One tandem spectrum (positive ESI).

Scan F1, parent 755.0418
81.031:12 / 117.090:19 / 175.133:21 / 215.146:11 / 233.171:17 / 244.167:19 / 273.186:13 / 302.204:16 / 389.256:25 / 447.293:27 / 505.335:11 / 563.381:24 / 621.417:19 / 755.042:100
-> No formula scored well. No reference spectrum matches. Observed at 505 s.

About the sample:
Organism or sample type: Homo sapiens
Acquired on: maXis
Study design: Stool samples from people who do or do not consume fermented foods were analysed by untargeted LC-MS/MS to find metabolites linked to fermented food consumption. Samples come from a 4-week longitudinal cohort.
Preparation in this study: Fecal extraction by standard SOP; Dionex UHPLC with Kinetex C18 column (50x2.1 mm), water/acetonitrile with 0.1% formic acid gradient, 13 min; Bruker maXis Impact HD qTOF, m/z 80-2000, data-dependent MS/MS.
Run details: material: feces
Dataset: Danone fermentation study
Keywords: fecal, fermentation, fermented foods
